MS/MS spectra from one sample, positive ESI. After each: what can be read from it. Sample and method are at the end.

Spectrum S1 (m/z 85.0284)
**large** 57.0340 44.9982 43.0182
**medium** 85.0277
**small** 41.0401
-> Composition C4H5O2+; not identified further. This scan alone may not settle the call. Estimated probability 0.97. RT = 21.1 min

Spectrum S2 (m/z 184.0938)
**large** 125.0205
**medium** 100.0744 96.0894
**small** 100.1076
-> C7H15NNaO3+; most likely C7H15NO3 as [M+Na]+. No structure assigned. Another ion of the same compound would help confirm this. Estimated probability 0.73. RT = 21.2 min

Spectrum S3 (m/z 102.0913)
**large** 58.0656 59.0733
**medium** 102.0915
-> Tentatively Glycine betaine aldehyde, C[N+](C)(C)CC=O (C5H12NO, [M]+). Estimated probability 0.51. RT = 21.2 min.
Possible structures for C5H12NO [M]+ (probability): Glycine betaine aldehyde, C[N+](C)(C)CC=O (0.51); none of these (0.49)

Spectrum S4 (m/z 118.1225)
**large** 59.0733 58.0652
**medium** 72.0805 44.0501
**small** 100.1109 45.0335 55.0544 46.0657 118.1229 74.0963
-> Peaks explained: 72.0805 C4H10N+, 58.0652 C3H8N+. [M+H]+ of C6H15NO, probably N,N-Diethylethanolamine, CCN(CC)CCO. Class: Organonitrogen compounds. Estimated probability 0.80. RT = 21.5 min.
Possible structures for C6H15NO [M+H]+ (probability): N,N-Diethylethanolamine, CCN(CC)CCO (0.80); none of these (0.20)

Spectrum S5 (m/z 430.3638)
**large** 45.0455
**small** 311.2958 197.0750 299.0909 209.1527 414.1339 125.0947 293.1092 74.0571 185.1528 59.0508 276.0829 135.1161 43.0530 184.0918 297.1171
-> Tentative formulas, best first: C23H48N3O4+ 0.15. RT = 21.5 min

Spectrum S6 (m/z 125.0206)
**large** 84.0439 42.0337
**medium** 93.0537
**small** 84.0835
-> Best ion formula, uncertain: C4H6NaO3+. This scan alone may not settle the call. Some main peaks are unassigned, so the spectrum may be mixed. RT = 21.6 min

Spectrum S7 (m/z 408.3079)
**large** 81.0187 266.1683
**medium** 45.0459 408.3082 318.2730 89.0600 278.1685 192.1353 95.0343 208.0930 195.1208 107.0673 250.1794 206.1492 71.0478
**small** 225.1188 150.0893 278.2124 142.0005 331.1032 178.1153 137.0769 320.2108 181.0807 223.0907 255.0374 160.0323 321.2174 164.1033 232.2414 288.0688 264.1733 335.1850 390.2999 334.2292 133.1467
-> Small ions: 95.0343 C3H3N4+, 89.0600 C4H9O2+. Often a marker: 89.0600 (polyethylene glycol unit); isomers are possible. RT = 21.6 min

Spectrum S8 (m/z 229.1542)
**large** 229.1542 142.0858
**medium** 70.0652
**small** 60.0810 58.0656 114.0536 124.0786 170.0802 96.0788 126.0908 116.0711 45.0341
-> [M]+ of C11H21N2O3, probably Tmap, CC(C(=O)N1CCCC1C(=O)[O-])[N+](C)(C)C. Estimated probability 0.70. RT = 21.6 min.
Possible structures for C11H20N2O3 [M]+ (probability): Tmap, CC(C(=O)N1CCCC1C(=O)[O-])[N+](C)(C)C (0.70); none of these (0.30)

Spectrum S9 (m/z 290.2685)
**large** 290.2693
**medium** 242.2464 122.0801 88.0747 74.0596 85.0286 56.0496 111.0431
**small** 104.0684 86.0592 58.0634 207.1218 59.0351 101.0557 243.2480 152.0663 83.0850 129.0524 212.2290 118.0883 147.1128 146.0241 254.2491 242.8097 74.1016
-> Composition C16H36NO3+; not identified further. Estimated probability 0.92. RT = 21.6 min.
Possible structures (probability): 16-hydroxypalmitic acid, O=C(O)CCCCCCCCCCCCCCCO as [M+NH4]+ (0.22); N,N-bis(2-hydroxyethyl)dodecan-3-amine oxide, CCCCCCCCCC(CC)[N+]([O-])(CCO)CCO as [M+H]+ (0.04); N,N-bis(2-hydroxyethyl)dodecan-1-amine oxide, CCCCCCCCCCCC[N+]([O-])(CCO)CCO as [M+H]+ (0.03); none of these (0.71)

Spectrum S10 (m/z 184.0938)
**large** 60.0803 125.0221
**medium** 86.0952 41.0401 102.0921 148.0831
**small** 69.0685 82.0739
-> Composition C7H15NNaO3+; not identified further. Another ion of the same compound would help confirm this. RT = 21.7 min

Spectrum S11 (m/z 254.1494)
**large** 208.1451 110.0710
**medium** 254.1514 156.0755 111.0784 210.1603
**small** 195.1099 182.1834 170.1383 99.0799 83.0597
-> Main product ions: 210.1603 C11H20N3O+, 208.1451 C11H18N3O+, 110.0710 C5H8N3+. [M+H]+ of C12H19N3O3; probably 2-(hexanoylamino)-3-(1H-imidazol-5-yl)propanoic acid, CCCCCC(=O)NC(Cc1cnc[nH]1)C(=O)O or a near isomer. Class: Carboxylic acids and derivatives. Estimated probability 0.86. RT = 21.7 min.
Possible structures for C12H19N3O3 [M+H]+ (probability): 2-(hexanoylamino)-3-(1H-imidazol-5-yl)propanoic acid, CCCCCC(=O)NC(Cc1cnc[nH]1)C(=O)O (0.35); His-C6:0, CCCCCC(=O)NC(Cc1ncc[nH]1)C(=O)O (0.04); none of these (0.61)

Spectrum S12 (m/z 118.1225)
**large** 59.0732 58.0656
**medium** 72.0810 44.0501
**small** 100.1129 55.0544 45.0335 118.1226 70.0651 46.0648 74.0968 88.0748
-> Fragment formulas: 72.0810 C4H10N+, 58.0656 C3H8N+. [M+H]+ of C6H15NO, probably N,N-Diethylethanolamine, CCN(CC)CCO. Estimated probability 0.80. RT = 22.1 min.
Possible structures for C6H15NO [M+H]+ (probability): N,N-Diethylethanolamine, CCN(CC)CCO (0.80); none of these (0.20)

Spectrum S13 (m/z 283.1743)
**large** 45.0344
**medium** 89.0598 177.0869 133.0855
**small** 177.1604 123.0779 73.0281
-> Tentatively Hexaethylene glycol, OCCOCCOCCOCCOCCOCCO (C12H26O7, [M+H]+). Class: Organooxygen compounds. Estimated probability 0.69. RT = 22.1 min.
Possible structures for C12H26O7 [M+H]+ (probability): Hexaethylene glycol, OCCOCCOCCOCCOCCOCCO (0.69); none of these (0.31)

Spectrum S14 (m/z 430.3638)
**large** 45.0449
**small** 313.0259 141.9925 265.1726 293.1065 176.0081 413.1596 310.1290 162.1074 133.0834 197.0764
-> Tentative formulas, best first: C23H48N3O4+ 0.15. RT = 22.1 min

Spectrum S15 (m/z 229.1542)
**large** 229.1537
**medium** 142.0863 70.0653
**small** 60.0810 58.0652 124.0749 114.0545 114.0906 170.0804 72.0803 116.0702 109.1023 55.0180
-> Assigned ions: 142.0863 C7H12NO2+, 70.0653 C4H8N+, 60.0810 C3H10N+. [M]+ of C11H21N2O3, probably Tmap, CC(C(=O)N1CCCC1C(=O)[O-])[N+](C)(C)C. Class: Carboxylic acids and derivatives. Estimated probability 0.70. RT = 22.2 min.
Possible structures for C11H20N2O3 [M]+ (probability): Tmap, CC(C(=O)N1CCCC1C(=O)[O-])[N+](C)(C)C (0.70); none of these (0.30)

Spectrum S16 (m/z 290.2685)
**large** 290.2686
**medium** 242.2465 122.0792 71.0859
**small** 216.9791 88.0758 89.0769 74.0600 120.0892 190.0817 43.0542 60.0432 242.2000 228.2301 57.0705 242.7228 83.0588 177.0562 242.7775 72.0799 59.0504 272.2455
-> Fragment formulas: 242.2465 C15H32NO+, 88.0758 C4H10NO+, 71.0859 C5H11+. C16H36NO3+; most likely C16H35NO3 as [M+H]+. No structure assigned. RT = 22.2 min

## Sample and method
Organism or sample type: Homo sapiens
Mass spectrometer: 6545 Q-TOF LC/MS
Sample metadata: dose: 8 uL injection
Project: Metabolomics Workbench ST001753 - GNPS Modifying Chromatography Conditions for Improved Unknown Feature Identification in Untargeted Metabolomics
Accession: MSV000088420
